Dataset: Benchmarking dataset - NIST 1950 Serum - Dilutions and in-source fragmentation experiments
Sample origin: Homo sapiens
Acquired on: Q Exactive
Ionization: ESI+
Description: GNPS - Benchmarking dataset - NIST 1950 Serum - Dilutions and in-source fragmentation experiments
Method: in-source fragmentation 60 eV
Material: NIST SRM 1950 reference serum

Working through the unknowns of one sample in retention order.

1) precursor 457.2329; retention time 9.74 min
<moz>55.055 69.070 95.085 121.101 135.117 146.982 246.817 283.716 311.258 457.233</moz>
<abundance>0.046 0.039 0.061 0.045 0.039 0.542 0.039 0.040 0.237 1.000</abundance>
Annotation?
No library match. Candidate ion formulas, none certain: C21H39NaO7P+ 0.82. The first would be C21H39O7P as [M+Na]+. If C21H39NaO7P+: assigned ions: 311.258 C19H35O3+, 146.982 C2H5NaO4P+, 135.117 C10H15+, 121.101 C9H13+, 95.085 C7H11+, 69.070 C5H9+, 55.055 C4H7+.

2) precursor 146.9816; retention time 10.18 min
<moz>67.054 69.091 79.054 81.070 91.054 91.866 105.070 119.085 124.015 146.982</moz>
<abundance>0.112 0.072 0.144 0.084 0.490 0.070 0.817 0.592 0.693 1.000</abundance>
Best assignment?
Ion formula probably C2H5NaO4P+. May be an in-source fragment. Much of the strong signal is not assigned to this ion.

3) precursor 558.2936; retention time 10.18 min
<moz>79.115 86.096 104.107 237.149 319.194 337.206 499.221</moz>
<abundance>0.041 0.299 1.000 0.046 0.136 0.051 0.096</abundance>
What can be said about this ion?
Tentatively the lipid LPC 18:2 (C26H50NO7P, [M+K]+). Estimated probability 0.57.
Assigned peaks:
- 86.096 C5H12N+
- 104.107 C5H14NO+
- 237.149 C14H21O3+
- 499.221 C23H41KO7P+ loss of C3H9N

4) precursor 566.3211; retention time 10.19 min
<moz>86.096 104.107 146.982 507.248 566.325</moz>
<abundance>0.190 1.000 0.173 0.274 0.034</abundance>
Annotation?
Tentatively the lipid LPC 20:4 (C28H50NO7P, [M+Na]+). Estimated probability 0.54.
Assigned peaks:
- 86.096 C5H12N+
- 104.107 C5H14NO+
- 146.982 C2H5NaO4P+
- 507.248 C25H41NaO7P+ loss of C3H9N
- 566.325 C28H50NNaO7P+ (precursor)

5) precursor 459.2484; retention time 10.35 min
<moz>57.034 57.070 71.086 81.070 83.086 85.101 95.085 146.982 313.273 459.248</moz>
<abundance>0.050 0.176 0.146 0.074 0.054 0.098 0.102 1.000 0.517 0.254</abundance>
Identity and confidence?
Ion formula probably C21H41NaO7P+. Estimated probability 0.59.
Assigned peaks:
- 57.034 C3H5O+
- 57.070 C4H9+
- 71.086 C5H11+
- 81.070 C6H9+
- 83.086 C6H11+
- 85.101 C6H13+
- 95.085 C7H11+
- 146.982 C2H5NaO4P+
- 313.273 C19H37O3+
- 459.248 C21H41NaO7P+ (precursor)
Ranked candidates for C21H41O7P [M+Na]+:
- CCCCCCCCCCCCCCCC(=O)OCC(O)COP1(=O)OCCO1 (in silico) 0.12
- something else 0.88

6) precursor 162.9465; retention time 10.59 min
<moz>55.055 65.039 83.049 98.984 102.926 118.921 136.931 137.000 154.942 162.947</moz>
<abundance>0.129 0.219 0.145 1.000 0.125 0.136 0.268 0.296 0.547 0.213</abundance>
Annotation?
Reads as inorganic or metal-containing ion. Estimated probability 0.80.

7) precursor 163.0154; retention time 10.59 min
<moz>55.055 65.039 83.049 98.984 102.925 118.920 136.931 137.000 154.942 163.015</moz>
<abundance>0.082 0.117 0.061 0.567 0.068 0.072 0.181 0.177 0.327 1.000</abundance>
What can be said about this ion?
Ion formula probably C5H8O4P+. Estimated probability 0.64.
Assigned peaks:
- 55.055 C4H7+
- 65.039 C5H5+ loss of H3PO4
- 83.049 C5H7O+ loss of HPO3
- 98.984 H4O4P+ loss of C5H4
- 137.000 C3H6O4P+ loss of C2H2
- 163.015 C5H8O4P+ (precursor)

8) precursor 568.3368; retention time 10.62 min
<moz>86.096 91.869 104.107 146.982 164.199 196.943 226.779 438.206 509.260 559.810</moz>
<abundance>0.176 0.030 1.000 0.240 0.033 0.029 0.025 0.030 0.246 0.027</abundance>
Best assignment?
Tentatively the lipid LPC 20:3 (C28H52NO7P, [M+Na]+). Estimated probability 0.63.
Assigned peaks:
- 86.096 C5H12N+
- 104.107 C5H14NO+
- 146.982 C2H5NaO4P+

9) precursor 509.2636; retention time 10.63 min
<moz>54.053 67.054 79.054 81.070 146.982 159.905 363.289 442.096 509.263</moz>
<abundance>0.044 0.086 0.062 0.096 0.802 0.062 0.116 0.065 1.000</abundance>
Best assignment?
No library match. Candidate ion formulas, none certain: C25H43NaO7P+ 0.75. The first would be C25H43O7P as [M+Na]+. If C25H43NaO7P+: main product ions: 363.289 C23H39O3+, 146.982 C2H5NaO4P+, 81.070 C6H9+, 79.054 C6H7+, 67.054 C5H7+.

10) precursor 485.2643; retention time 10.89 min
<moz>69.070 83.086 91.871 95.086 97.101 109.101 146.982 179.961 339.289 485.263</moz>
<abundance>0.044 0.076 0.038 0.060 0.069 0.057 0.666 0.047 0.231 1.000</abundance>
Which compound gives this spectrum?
Ion formula probably C23H43NaO7P+. Estimated probability 0.61.
Assigned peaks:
- 69.070 C5H9+
- 83.086 C6H11+
- 95.086 C7H11+
- 97.101 C7H13+
- 109.101 C8H13+
- 146.982 C2H5NaO4P+
- 339.289 C21H39O3+
- 485.263 C23H43NaO7P+ (precursor)
Ranked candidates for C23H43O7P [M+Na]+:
- CCCCCCCCC=CCCCCCCCC(=O)OCC(O)COP1(=O)OCCO1 (in silico) 0.13
- something else 0.87

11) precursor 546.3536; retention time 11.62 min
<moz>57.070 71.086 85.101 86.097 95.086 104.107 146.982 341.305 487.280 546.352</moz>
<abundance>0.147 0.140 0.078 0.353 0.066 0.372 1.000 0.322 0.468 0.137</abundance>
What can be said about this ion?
Ion C26H54NNaO7P+, likely [M+Na]+ of C26H54NO7P; structure open. Likely class: Glycerophospholipids. Estimated probability 0.99.
Assigned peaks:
- 57.070 C4H9+
- 71.086 C5H11+
- 85.101 C6H13+
- 86.097 C5H12N+
- 95.086 C7H11+
- 104.107 C5H14NO+
- 146.982 C2H5NaO4P+
- 341.305 C21H41O3+
- 487.280 C23H45NaO7P+ loss of C3H9N
- 546.352 C26H54NNaO7P+ (precursor)

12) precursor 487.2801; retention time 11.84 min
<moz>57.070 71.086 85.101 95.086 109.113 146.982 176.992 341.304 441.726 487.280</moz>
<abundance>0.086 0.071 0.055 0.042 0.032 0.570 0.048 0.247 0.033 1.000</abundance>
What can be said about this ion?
Ion formula probably C23H45NaO7P+. Estimated probability 0.57.
Assigned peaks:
- 57.070 C4H9+
- 71.086 C5H11+
- 85.101 C6H13+
- 95.086 C7H11+
- 146.982 C2H5NaO4P+
- 176.992 C3H7NaO5P+
- 341.304 C21H41O3+
- 487.280 C23H45NaO7P+ (precursor)
Ranked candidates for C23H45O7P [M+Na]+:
- CCCCCCCCCCCCCCCCCC(=O)OCC(O)COP1(=O)OCCO1 (in silico) 0.14
- something else 0.86

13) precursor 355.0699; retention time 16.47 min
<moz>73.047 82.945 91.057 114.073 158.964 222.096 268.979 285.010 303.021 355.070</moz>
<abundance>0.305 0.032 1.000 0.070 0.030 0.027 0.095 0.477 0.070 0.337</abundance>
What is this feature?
Reads as siloxane background ion. Estimated probability 0.95.

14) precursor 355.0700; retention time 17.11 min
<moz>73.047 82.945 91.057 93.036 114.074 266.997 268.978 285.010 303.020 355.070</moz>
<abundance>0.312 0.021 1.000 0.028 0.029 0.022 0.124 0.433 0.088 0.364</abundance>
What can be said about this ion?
Reads as siloxane background ion. Estimated probability 0.95.

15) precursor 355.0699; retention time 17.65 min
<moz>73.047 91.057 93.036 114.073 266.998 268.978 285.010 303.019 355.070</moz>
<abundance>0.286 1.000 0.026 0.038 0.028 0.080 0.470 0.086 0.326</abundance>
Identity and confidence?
Reads as siloxane background ion. Estimated probability 0.95.

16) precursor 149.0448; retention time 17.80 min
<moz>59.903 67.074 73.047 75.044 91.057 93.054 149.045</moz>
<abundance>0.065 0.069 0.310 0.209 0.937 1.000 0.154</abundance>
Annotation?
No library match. No formula scored well. Precursor loses C2H2O3 to 75.044. Low-mass fragments fit 93.054 C3H9O3+, 75.044 C3H7O2+.

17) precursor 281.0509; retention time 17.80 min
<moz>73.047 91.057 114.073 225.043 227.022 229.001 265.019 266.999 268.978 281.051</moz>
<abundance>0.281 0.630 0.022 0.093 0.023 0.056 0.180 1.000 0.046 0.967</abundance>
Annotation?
Reads as siloxane background ion. Estimated probability 0.95.

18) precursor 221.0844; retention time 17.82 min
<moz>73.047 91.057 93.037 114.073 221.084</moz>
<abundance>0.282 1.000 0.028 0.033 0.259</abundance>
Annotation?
Reads as metal adduct ion. Estimated probability 0.97.

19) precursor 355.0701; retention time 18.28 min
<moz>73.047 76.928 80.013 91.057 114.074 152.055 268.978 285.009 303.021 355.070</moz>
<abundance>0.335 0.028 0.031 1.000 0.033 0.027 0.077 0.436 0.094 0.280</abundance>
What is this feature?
Reads as siloxane background ion. Estimated probability 0.95.

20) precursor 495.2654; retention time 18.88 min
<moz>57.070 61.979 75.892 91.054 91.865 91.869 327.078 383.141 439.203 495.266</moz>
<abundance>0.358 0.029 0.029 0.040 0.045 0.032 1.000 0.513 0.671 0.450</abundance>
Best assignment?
Ion C30H40O4P+, likely [M+H]+ of C30H39O4P; structure open. Estimated probability 0.89.
Assigned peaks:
- 57.070 C4H9+
- 91.054 C7H7+
- 327.078 C18H16O4P+
- 383.141 C22H24O4P+
- 439.203 C26H32O4P+ loss of C4H8
- 495.266 C30H40O4P+ (precursor)
Ranked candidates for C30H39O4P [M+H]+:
- tris(4-tert-butylphenyl) phosphate, CC(C)(C)c1ccc(OP(=O)(Oc2ccc(C(C)(C)C)cc2)Oc2ccc(C(C)(C)C)cc2)cc1 0.23
- Tris(tert-butylphenyl) phosphate, CC(C)(C)c1ccccc1OP(=O)(Oc1ccccc1C(C)(C)C)Oc1ccccc1C(C)(C)C 0.08
- something else 0.69

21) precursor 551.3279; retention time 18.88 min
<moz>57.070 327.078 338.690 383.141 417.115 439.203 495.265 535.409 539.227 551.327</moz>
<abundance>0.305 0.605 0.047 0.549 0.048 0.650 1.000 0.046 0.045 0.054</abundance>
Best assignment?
Tentatively bis(2,4-ditert-butylphenyl) phenyl phosphate, CC(C)(C)c1ccc(OP(=O)(Oc2ccccc2)Oc2ccc(C(C)(C)C)cc2C(C)(C)C)c(C(C)(C)C)c1 (C34H47O4P, [M+H]+). Estimated probability 0.67.
Assigned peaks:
- 57.070 C4H9+
- 327.078 C18H16O4P+
- 383.141 C22H24O4P+
- 439.203 C26H32O4P+
- 495.265 C30H40O4P+ loss of C4H8
- 551.327 C34H48O4P+ (precursor)
Ranked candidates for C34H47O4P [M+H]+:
- bis(2,4-ditert-butylphenyl) phenyl phosphate, CC(C)(C)c1ccc(OP(=O)(Oc2ccccc2)Oc2ccc(C(C)(C)C)cc2C(C)(C)C)c(C(C)(C)C)c1 0.67
- something else 0.33

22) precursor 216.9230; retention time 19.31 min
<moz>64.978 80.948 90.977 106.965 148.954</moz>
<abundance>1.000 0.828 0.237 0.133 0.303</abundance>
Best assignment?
Reads as inorganic or metal-containing ion. Estimated probability 0.80.

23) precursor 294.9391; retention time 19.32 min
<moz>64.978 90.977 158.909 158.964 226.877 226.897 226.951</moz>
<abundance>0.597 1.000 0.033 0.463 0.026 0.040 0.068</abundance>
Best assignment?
Reads as inorganic or metal-containing ion. Estimated probability 0.80.

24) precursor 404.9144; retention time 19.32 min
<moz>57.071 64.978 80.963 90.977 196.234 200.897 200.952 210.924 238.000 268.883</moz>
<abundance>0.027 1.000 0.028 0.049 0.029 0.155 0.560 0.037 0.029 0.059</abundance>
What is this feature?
Reads as inorganic or metal-containing ion. Estimated probability 0.80.
